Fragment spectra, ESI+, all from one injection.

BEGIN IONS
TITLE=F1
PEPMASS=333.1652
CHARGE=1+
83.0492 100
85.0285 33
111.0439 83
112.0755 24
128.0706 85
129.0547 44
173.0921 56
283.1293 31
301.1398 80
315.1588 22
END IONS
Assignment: C14H25N2O7+; most likely C14H24N2O7 as [M+H]+. No structure assigned. tR 74 s.
Peak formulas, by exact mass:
m/z 83.0492 C5H7O+
m/z 85.0285 C4H5O2+
m/z 111.0439 C6H7O2+
m/z 112.0755 C6H10NO+
m/z 128.0706 C6H10NO2+
m/z 129.0547 C6H9O3+
m/z 173.0921 C7H13N2O3+ (loss of C7H12O4)
m/z 283.1293 C13H19N2O5+ (loss of CH6O2)
m/z 301.1398 C13H21N2O6+ (loss of CH4O)

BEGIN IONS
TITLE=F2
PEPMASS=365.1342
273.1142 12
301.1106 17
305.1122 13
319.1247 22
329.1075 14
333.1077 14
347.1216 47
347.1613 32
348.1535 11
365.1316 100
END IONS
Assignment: Mass differences fit CH4O to 333.1077, C2H4O2 to 305.1122. Formula: undetermined. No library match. tR 182 s.

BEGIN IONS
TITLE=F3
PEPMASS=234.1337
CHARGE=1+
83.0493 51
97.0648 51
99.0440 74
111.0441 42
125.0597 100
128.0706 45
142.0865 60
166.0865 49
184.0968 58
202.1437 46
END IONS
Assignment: Tentatively N-(4-hydroxy-2,5-dimethoxy-6-methyloxan-3-yl)acetamide, COC1OC(C)C(OC)C(O)C1NC(C)=O or a related isomer (C10H19NO5, [M+H]+). Likely class: Organooxygen compounds. tR 79 s.
Peak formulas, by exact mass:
m/z 83.0493 C5H7O+ (loss of C5H13NO4)
m/z 97.0648 C6H9O+ (loss of C4H11NO4)
m/z 99.0440 C5H7O2+ (loss of C5H13NO3)
m/z 111.0441 C6H7O2+ (loss of C4H13NO3)
m/z 125.0597 C7H9O2+ (loss of C3H11NO3)
m/z 128.0706 C6H10NO2+ (loss of C4H10O3)
m/z 142.0865 C7H12NO2+ (loss of C3H8O3)
m/z 166.0865 C9H12NO2+ (loss of CH8O3)
m/z 184.0968 C9H14NO3+ (loss of CH6O2)

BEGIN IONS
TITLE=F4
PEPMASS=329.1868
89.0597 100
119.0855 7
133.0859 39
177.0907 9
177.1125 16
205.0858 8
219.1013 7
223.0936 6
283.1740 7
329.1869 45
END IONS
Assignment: Low-mass fragments fit 133.0859 C6H13O3+, 119.0855 C9H11+, 89.0597 C4H9O2+. Formula: undetermined. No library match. tR 285 s.

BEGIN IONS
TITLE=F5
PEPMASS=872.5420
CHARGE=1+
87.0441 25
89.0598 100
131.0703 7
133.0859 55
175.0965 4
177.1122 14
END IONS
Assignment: [M+NH4]+ of C38H78O20, probably OCCOCCOCCOCCOCCOCCOCCOCCOCCOCCOCCOCCOCCOCCOCCOCCOCCOCCOCCO. Likely class: Organooxygen compounds. tR 321 s.
Peak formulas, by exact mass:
m/z 87.0441 C4H7O2+
m/z 89.0598 C4H9O2+ from *CCOCCO
m/z 131.0703 C6H11O3+
m/z 133.0859 C6H13O3+ from *CCOCCOCCO
m/z 175.0965 C8H15O4+
m/z 177.1122 C8H17O4+ from *CCOCCOCCOCCO
Possible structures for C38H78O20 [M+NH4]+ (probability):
OCCOCCOCCOCCOCCOCCOCCOCCOCCOCCOCCOCCOCCOCCOCCOCCOCCOCCOCCO 73%
not listed 27%

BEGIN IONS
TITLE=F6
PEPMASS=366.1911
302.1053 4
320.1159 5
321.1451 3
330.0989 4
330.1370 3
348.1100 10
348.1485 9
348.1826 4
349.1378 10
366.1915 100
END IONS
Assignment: Ion formula probably C19H28NO6+. tR 193 s.

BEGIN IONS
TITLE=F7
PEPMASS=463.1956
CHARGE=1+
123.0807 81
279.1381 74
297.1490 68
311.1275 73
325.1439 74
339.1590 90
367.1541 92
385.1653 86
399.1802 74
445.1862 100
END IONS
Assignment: C24H31O9+; most likely C24H30O9 as [M+H]+. No structure assigned. tR 408 s.
Peak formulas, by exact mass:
m/z 123.0807 C8H11O+
m/z 279.1381 C19H19O2+ (loss of C5H12O7)
m/z 297.1490 C19H21O3+ (loss of C5H10O6)
m/z 311.1275 C19H19O4+ (loss of C5H12O5)
m/z 325.1439 C20H21O4+ (loss of C4H10O5)
m/z 339.1590 C21H23O4+ (loss of C3H8O5)
m/z 367.1541 C22H23O5+ (loss of C2H8O4)
m/z 385.1653 C22H25O6+ (loss of C2H6O3)
m/z 399.1802 C23H27O6+ (loss of CH2O2 + H2O)
m/z 445.1862 C24H29O8+ (loss of H2O)
Possible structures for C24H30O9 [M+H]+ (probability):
COC(=O)C1CC(OC(C)=O)C(=O)C2C1(C)CCC1C(=O)OC(C(O)c3ccco3)CC12C 15%
Retrocalamin, COC(=O)CC(O)C1(C)CC(=O)C(O)C2(C)C1CCC1(C)C(c3ccoc3)OC(=O)C3OC312 9%
COC(=O)C1CC(OC(C)=O)C(=O)C2C1(C)CCC1C(=O)OC(c3ccoc3CO)CC12C 5%
not listed 71%

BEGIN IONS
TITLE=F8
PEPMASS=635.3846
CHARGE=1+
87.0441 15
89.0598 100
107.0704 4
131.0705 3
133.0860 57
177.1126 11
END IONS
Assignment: [M+H]+ of C28H58O15, probably HO-PEG14-OH, OCCOCCOCCOCCOCCOCCOCCOCCOCCOCCOCCOCCOCCOCCO. Likely class: Organooxygen compounds. tR 287 s.
Peak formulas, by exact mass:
m/z 87.0441 C4H7O2+
m/z 89.0598 C4H9O2+ from *CCOCCO
m/z 107.0704 C4H11O3+ from *OCCOCCO
m/z 133.0860 C6H13O3+ from *CCOCCOCCO
m/z 177.1126 C8H17O4+ from *CCOCCOCCOCCO
Possible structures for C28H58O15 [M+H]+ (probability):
HO-PEG14-OH, OCCOCCOCCOCCOCCOCCOCCOCCOCCOCCOCCOCCOCCOCCO 83%
not listed 17%

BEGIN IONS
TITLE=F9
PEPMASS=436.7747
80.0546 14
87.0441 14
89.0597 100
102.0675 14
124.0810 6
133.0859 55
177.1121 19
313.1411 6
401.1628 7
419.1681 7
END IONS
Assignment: Low-mass fragments fit 133.0859 C6H13O3+, 89.0597 C4H9O2+, 87.0441 C4H7O2+. Formula: undetermined. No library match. tR 321 s.

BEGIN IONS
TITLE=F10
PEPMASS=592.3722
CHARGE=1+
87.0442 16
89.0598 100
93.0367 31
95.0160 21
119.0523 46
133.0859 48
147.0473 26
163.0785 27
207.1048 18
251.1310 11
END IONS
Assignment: Low-mass fragments fit 133.0859 C6H13O3+, 89.0598 C4H9O2+, 87.0442 C4H7O2+. Formula: undetermined. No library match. tR 374 s.

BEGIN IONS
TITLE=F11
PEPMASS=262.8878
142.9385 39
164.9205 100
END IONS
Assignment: Reads as inorganic or metal-containing ion. tR 46 s.

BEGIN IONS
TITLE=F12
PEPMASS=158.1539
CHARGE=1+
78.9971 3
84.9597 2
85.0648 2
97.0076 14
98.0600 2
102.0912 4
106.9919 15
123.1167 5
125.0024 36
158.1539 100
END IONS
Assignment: Ion formula probably C9H20NO+. This scan alone may not settle the call. tR 53 s.

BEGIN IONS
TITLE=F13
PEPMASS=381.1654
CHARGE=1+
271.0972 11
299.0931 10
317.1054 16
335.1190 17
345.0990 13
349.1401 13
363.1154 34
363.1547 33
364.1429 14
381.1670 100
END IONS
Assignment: Mass differences fit H2O to 363.1547, CH4O to 349.1401. Formula: undetermined. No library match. tR 190 s.

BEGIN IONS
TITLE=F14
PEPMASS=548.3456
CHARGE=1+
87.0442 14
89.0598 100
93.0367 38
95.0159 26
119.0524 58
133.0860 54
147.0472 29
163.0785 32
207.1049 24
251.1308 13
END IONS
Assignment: Low-mass fragments fit 133.0860 C6H13O3+, 89.0598 C4H9O2+, 87.0442 C4H7O2+. Formula: undetermined. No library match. tR 367 s.

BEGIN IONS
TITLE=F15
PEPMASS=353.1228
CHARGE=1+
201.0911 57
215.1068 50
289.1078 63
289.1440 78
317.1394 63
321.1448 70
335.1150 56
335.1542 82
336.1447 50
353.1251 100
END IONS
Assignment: C17H21O8+; most likely C17H20O8 as [M+H]+. No structure assigned. tR 270 s.
Peak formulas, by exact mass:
m/z 201.0911 C13H13O2+ (loss of C4H8O6)
m/z 215.1068 C14H15O2+ (loss of C3H6O6)
m/z 289.1078 C16H17O5+ (loss of CH2O2 + H2O)
m/z 353.1251 C17H21O8+ (precursor)

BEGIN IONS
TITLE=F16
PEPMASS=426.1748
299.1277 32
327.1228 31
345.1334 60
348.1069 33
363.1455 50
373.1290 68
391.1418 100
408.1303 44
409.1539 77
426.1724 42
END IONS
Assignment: Composition C20H28NO9+; not identified further. tR 246 s.

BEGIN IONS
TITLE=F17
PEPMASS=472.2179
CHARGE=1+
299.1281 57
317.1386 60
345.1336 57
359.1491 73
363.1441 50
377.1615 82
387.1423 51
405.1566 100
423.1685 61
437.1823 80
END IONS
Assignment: C22H34NO10+; most likely C22H30O10 as [M+NH4]+. No structure assigned. tR 409 s.

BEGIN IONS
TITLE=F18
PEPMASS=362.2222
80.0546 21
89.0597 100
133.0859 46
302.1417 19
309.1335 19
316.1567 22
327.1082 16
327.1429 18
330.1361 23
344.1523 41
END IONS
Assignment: Low-mass fragments fit 133.0859 C6H13O3+, 89.0597 C4H9O2+. Formula: undetermined. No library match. tR 303 s.

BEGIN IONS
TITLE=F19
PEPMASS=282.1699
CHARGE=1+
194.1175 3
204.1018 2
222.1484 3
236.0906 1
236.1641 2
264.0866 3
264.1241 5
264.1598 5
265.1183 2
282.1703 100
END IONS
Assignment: C15H24NO4+; most likely C15H23NO4 as [M+H]+. No structure assigned. tR 183 s.
Peak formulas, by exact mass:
m/z 194.1175 C11H16NO2+ (loss of C4H8O2)
m/z 204.1018 C12H14NO2+ (loss of C3H10O2)
m/z 222.1484 C13H20NO2+ (loss of C2H4O2)
m/z 236.1641 C14H22NO2+ (loss of CH2O2)
m/z 264.1598 C15H22NO3+ (loss of H2O)
m/z 282.1703 C15H24NO4+ (precursor)

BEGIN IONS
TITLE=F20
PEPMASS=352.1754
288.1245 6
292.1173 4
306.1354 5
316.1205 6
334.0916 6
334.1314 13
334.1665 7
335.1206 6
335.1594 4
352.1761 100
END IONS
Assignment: Ion formula probably C18H26NO6+. This ion alone may not settle the call. tR 193 s.

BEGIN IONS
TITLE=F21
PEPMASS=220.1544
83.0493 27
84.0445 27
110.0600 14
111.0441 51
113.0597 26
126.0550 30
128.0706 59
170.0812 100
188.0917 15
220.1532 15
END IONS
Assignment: C10H22NO4+; most likely C10H21NO4 as [M+H]+. No structure assigned. Much of the strong signal is not assigned to this ion. tR 104 s.

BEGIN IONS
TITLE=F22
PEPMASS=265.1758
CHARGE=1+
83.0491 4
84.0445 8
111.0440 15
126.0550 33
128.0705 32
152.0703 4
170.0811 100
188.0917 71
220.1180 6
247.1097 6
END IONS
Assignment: C11H25N2O5+; most likely C11H21NO5 as [M+NH4]+. No structure assigned. tR 89 s.
Peak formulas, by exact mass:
m/z 84.0445 C4H6NO+ (loss of C7H19NO4)
m/z 111.0440 C6H7O2+ (loss of C5H18N2O3)
m/z 126.0550 C6H8NO2+ (loss of C5H17NO3)
m/z 128.0705 C6H10NO2+ (loss of C5H15NO3)
m/z 170.0811 C8H12NO3+ (loss of C3H13NO2)
m/z 188.0917 C8H14NO4+ (loss of C3H11NO)
m/z 220.1180 C9H18NO5+ (loss of C2H7N)

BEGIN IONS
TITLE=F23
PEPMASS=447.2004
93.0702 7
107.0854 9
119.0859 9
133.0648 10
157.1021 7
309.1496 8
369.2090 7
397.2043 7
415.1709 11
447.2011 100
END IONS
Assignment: Ion formula probably C24H31O8+. tR 541 s.
Peak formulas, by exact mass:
m/z 93.0702 C7H9+
m/z 107.0854 C8H11+
m/z 119.0859 C9H11+
m/z 133.0648 C9H9O+
m/z 157.1021 C12H13+
m/z 447.2011 C24H31O8+ (precursor)

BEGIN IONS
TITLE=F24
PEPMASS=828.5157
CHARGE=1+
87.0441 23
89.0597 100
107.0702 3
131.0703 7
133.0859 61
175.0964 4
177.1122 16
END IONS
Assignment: [M+NH4]+ of C36H74O19, probably OCCOCCOCCOCCOCCOCCOCCOCCOCCOCCOCCOCCOCCOCCOCCOCCOCCOCCO. Likely class: Organooxygen compounds. tR 314 s.
Peak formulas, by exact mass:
m/z 87.0441 C4H7O2+
m/z 89.0597 C4H9O2+ from *CCOCCO
m/z 131.0703 C6H11O3+
m/z 133.0859 C6H13O3+ from *CCOCCOCCO
m/z 177.1122 C8H17O4+ from *CCOCCOCCOCCO
Possible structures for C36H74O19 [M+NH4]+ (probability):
OCCOCCOCCOCCOCCOCCOCCOCCOCCOCCOCCOCCOCCOCCOCCOCCOCCOCCO 70%
not listed 30%

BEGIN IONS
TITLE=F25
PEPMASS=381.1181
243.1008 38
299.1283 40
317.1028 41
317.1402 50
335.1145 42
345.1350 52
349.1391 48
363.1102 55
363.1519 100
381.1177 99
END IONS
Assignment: Ion formula probably C18H21O9+. tR 240 s.
Peak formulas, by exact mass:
m/z 243.1008 C15H15O3+ (loss of C3H6O6)
m/z 317.1028 C17H17O6+ (loss of CH2O2 + H2O)
m/z 381.1177 C18H21O9+ (precursor)

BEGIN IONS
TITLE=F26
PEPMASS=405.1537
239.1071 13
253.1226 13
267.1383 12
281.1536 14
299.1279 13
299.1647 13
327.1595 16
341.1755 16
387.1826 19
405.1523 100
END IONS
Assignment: Ion formula probably C21H25O8+. Possibly formed in the source. tR 417 s.
Peak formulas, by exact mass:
m/z 239.1071 C16H15O2+ (loss of C5H10O6)
m/z 253.1226 C17H17O2+ (loss of C4H8O6)
m/z 267.1383 C18H19O2+ (loss of C3H6O6)
m/z 281.1536 C19H21O2+ (loss of C2H4O6)
m/z 299.1279 C18H19O4+ (loss of C3H6O4)
m/z 299.1647 C19H23O3+ (loss of C2H2O5)
m/z 327.1595 C20H23O4+ (loss of CH2O4)
m/z 405.1523 C21H25O8+ (precursor)

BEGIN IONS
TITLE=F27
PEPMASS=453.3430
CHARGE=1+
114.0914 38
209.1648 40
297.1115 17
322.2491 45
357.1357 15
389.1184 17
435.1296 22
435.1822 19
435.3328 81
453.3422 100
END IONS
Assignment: Ion formula probably C24H45N4O4+. This scan alone may not settle the call. tR 269 s.

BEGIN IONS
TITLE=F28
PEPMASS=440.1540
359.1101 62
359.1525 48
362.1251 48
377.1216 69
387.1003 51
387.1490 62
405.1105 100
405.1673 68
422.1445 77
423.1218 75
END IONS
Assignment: Mass differences fit H2O to 422.1445. Formula: undetermined. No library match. tR 229 s.

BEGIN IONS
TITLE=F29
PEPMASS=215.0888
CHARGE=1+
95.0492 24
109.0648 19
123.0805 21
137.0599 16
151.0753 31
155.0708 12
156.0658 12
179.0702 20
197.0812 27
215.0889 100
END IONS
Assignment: Ion formula probably C8H16NaO5+. This scan alone may not settle the call. tR 92 s.
Peak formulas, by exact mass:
m/z 95.0492 C6H7O+ (loss of C2H9NaO4)
m/z 109.0648 C7H9O+ (loss of CH7NaO4)
m/z 123.0805 C8H11O+ (loss of H5NaO4)
m/z 137.0599 C8H9O2+ (loss of H7NaO3)
m/z 155.0708 C8H11O3+ (loss of H5NaO2)
m/z 215.0889 C8H16NaO5+ (precursor)

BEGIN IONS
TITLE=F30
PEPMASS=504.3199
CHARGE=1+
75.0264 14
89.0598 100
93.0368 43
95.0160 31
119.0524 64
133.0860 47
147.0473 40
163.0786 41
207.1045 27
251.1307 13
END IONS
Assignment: Low-mass fragments fit 133.0860 C6H13O3+, 89.0598 C4H9O2+. Formula: undetermined. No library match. tR 360 s.

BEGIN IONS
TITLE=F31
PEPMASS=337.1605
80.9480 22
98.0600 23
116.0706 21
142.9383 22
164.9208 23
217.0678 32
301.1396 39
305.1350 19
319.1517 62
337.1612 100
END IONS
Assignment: Ion formula probably C13H25N2O8+. tR 42 s.
Peak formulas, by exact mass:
m/z 98.0600 C5H8NO+
m/z 116.0706 C5H10NO2+
m/z 301.1396 C13H21N2O6+ (loss of 2 H2O)
m/z 305.1350 C12H21N2O7+ (loss of CH4O)
m/z 337.1612 C13H25N2O8+ (precursor)
Possible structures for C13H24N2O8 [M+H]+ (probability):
N(alpha)-formyl-N(epsilon)-fructosyllysine, O=CNC(CCCCNCC(=O)C(O)C(O)C(O)CO)C(=O)O 10%
CC(=O)NC1C(O)CC(O)(CNCC=O)OC1C(O)C(O)CO 4%
CC(=O)NC1C(O)CC(O)(C(=O)N(C)C)OC1C(O)C(O)CO 3%
not listed 83%

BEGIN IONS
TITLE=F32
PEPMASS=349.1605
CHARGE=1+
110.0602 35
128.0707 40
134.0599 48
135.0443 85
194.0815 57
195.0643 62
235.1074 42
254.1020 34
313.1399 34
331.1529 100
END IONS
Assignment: C14H25N2O8+; most likely C14H24N2O8 as [M+H]+. No structure assigned. tR 64 s.
Peak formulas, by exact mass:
m/z 110.0602 C6H8NO+
m/z 128.0707 C6H10NO2+
m/z 134.0599 C8H8NO+
m/z 135.0443 C8H7O2+
m/z 235.1074 C12H15N2O3+ (loss of C2H10O5)
m/z 254.1020 C12H16NO5+ (loss of C2H9NO3)
m/z 313.1399 C14H21N2O6+ (loss of 2 H2O)

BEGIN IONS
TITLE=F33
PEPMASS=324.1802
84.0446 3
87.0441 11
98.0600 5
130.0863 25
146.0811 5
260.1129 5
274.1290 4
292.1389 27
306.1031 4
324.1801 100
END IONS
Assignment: Ion formula probably C17H26NO5+. This scan alone may not settle the call. tR 86 s.
Peak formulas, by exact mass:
m/z 84.0446 C4H6NO+
m/z 87.0441 C4H7O2+
m/z 98.0600 C5H8NO+
m/z 130.0863 C6H12NO2+ (loss of C11H14O3)
m/z 146.0811 C6H12NO3+ (loss of C11H14O2)
m/z 324.1801 C17H26NO5+ (precursor)

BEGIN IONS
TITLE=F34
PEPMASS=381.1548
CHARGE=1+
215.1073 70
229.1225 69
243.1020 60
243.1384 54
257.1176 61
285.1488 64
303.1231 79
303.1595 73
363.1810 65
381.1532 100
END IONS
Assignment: C19H25O8+; most likely C19H24O8 as [M+H]+. No structure assigned. tR 414 s.
Peak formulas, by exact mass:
m/z 215.1073 C14H15O2+ (loss of C5H10O6)
m/z 229.1225 C15H17O2+ (loss of C4H8O6)
m/z 243.1020 C15H15O3+ (loss of C4H10O5)
m/z 243.1384 C16H19O2+ (loss of C3H6O6)
m/z 257.1176 C16H17O3+ (loss of C3H8O5)
m/z 285.1488 C18H21O3+ (loss of CH4O5)
m/z 303.1231 C17H19O5+ (loss of C2H6O3)
m/z 303.1595 C18H23O4+ (loss of CH2O4)
m/z 381.1532 C19H25O8+ (precursor)

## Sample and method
Source given for the study: environmental samples
Acquired on: Q Exactive
Extract: solid phase extraction (PPL), methanol
Method: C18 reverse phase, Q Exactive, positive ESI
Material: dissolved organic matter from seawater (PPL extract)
Dataset: Lab ETNP 2017 and 2018
Repository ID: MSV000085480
